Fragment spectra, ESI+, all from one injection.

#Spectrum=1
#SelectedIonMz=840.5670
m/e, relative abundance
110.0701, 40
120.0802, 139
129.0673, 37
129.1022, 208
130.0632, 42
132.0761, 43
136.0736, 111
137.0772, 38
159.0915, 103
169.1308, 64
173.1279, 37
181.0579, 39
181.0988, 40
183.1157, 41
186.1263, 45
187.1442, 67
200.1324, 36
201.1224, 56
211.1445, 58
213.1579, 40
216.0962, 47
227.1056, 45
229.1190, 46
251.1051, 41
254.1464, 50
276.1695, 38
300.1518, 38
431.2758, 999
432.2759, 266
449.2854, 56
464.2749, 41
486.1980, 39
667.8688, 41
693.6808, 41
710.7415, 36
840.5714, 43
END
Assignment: No formula scored well. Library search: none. tR 6.9 min.

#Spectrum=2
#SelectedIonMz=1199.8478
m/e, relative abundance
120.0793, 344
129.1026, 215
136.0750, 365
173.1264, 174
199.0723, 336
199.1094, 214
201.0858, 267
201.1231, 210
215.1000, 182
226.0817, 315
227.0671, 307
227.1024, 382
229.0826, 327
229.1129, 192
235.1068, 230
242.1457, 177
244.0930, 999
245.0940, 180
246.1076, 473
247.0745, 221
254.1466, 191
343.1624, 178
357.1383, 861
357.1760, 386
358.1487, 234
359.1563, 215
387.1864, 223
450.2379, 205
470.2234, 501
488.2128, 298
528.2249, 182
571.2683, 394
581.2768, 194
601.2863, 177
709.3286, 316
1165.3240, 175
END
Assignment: No formula scored well. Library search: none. tR 7.0 min.

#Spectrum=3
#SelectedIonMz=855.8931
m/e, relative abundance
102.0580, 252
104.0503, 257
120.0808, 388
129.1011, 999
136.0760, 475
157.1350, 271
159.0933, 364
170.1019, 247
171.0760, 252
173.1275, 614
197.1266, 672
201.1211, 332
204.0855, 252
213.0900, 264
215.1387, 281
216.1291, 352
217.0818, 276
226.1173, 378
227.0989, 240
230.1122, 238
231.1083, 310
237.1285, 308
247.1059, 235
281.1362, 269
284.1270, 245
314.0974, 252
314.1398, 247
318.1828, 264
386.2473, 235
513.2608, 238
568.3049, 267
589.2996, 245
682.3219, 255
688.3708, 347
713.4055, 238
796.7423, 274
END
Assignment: Fragments with one fitting formula: 170.1019 C6H12N5O+, 136.0760 C8H10NO+. No formula scored well. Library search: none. tR 7.0 min.

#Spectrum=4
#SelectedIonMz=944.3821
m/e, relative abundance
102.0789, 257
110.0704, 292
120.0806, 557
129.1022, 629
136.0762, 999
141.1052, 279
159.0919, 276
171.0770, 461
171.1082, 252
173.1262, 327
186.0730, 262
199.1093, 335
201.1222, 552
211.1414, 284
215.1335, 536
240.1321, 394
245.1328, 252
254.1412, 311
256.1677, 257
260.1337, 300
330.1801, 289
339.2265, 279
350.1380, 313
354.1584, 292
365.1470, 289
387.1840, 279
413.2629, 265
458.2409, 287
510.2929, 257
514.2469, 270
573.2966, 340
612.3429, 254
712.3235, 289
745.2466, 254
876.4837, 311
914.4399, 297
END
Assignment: Fragments with one fitting formula: 136.0762 C8H10NO+. No formula scored well. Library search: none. tR 7.1 min.

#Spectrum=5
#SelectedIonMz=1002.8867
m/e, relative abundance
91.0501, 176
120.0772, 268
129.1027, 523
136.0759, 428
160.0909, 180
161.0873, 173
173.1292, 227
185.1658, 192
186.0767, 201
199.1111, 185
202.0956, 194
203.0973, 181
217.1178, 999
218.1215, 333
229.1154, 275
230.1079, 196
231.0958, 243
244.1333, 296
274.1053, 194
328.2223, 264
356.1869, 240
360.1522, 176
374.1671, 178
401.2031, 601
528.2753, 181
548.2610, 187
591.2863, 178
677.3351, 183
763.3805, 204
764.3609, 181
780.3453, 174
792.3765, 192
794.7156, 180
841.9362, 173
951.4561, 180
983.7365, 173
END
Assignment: Fragments with one fitting formula: 136.0759 C8H10NO+. No formula scored well. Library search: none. tR 7.2 min.

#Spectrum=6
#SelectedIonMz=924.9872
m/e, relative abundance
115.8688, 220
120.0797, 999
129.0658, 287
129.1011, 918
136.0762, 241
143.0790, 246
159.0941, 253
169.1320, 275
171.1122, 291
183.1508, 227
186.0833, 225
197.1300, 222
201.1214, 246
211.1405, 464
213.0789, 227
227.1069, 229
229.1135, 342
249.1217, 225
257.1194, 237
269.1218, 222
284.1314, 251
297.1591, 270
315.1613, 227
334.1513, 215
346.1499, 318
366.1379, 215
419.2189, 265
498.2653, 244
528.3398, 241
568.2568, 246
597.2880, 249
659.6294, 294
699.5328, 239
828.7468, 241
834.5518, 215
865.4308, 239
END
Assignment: Fragments with one fitting formula: 136.0762 C8H10NO+. No formula scored well. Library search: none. tR 7.5 min.

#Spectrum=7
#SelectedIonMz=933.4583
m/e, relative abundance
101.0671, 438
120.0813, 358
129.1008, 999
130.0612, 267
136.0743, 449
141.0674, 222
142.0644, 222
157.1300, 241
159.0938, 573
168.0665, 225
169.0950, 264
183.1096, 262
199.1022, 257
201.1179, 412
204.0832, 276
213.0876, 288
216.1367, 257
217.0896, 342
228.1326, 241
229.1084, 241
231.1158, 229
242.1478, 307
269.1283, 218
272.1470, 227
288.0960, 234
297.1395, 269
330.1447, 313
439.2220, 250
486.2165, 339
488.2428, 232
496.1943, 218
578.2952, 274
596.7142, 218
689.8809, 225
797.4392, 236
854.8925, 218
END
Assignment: Fragments with one fitting formula: 142.0644 C10H8N+. No formula scored well. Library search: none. tR 7.5 min.

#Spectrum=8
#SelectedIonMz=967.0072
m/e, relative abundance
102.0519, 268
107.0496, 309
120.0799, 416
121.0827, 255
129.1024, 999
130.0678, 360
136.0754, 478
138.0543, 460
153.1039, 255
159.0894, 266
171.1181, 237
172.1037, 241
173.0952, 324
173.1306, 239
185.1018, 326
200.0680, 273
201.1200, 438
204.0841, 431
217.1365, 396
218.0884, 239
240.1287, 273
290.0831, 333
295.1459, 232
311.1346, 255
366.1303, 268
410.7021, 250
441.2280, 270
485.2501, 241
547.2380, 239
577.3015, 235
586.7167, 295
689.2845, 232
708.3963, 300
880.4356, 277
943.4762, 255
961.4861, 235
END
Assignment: Fragments with one fitting formula: 107.0496 C7H7O+. No formula scored well. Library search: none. tR 7.6 min.

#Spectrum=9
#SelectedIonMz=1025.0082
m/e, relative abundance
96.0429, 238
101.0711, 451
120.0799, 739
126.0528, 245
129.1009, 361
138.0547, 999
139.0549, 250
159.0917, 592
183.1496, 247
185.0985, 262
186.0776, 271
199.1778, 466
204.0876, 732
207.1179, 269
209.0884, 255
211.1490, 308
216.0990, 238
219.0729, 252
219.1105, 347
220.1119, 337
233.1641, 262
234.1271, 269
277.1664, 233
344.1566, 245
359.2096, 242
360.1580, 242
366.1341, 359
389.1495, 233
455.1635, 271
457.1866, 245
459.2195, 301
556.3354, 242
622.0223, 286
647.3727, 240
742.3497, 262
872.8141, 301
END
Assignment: Fragments with one fitting formula: 101.0711 C4H9N2O+. No formula scored well. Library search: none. tR 7.6 min.

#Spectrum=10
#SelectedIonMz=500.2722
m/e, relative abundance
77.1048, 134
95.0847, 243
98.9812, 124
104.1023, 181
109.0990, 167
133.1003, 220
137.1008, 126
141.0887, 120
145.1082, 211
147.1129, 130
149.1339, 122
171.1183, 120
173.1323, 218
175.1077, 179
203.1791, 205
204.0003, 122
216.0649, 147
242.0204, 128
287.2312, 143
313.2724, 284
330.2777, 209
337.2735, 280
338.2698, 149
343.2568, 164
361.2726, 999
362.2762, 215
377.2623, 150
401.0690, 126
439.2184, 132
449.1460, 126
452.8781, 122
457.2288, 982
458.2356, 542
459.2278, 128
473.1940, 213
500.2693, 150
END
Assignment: Tentatively the lipid LPE 18:2 (C23H44NO7P, [M+Na]+). This scan alone may not settle the call. (p = 0.55). tR 8.5 min.
Assigned peaks: m/z 95.0847 C7H11+; m/z 133.1003 C10H13+; m/z 141.0887 C6H14NaO2+; m/z 173.1323 C13H17+; m/z 175.1077 C10H16NaO+; m/z 203.1791 C15H23+; m/z 216.0649 C12H10NO3+; m/z 287.2312 C18H32NaO+; m/z 313.2724 C19H37O3+; m/z 330.2777 C22H36NO+; m/z 337.2735 C21H37O3+; m/z 343.2568 C21H36NaO2+; m/z 377.2623 C21H38NaO4+; m/z 439.2184 C21H37NaO6P+; m/z 457.2288 C21H39NaO7P+; m/z 500.2693 precursor

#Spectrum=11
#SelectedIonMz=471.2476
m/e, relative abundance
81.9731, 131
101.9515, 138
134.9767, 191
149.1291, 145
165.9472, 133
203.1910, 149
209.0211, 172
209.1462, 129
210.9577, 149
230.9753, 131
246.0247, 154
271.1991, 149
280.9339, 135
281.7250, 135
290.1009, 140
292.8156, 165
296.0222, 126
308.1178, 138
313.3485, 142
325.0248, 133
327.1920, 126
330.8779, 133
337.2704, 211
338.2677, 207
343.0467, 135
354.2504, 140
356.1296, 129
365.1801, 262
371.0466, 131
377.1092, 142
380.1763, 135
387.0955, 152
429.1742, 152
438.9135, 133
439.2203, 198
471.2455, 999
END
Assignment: Ion formula probably C22H41NaO7P+. The call may need more than this one scan. Some main peaks are unassigned, so the spectrum may be mixed. tR 9.3 min.

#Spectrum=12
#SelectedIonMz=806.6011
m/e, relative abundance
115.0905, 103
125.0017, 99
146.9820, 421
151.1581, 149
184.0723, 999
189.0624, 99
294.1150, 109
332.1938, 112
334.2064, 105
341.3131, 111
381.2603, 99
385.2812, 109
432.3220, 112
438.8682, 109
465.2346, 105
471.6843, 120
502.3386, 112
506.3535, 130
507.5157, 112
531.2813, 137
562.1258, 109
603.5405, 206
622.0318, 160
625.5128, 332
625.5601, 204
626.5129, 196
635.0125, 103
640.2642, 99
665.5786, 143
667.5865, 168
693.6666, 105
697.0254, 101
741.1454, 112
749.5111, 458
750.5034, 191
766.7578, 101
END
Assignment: Mass differences fit C2H8NO4P to 665.5786. No formula scored well. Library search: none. tR 12.0 min.

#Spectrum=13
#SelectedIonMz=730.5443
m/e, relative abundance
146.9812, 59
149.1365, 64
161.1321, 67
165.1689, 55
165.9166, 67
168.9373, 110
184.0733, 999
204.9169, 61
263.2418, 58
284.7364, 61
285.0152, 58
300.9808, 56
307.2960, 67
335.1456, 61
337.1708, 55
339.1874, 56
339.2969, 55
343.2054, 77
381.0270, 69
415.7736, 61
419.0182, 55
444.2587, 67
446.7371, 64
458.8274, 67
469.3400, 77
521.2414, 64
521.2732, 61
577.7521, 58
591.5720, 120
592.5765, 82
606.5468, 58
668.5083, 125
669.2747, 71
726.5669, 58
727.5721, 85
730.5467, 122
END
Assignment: Fragments with one fitting formula: 161.1321 C12H17+. Formula candidates: C40H76NO10+ (score 0.17, explains 57%). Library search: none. tR 12.9 min.

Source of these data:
Organism or sample type: Mus musculus
MS platform: maXis
Preparation in this study: Aqueous and organic extraction fractions; LC-MS on a Bruker maXis QTOF.
Sample: extract: aqueous
Dataset: Mouse dataset
MassIVE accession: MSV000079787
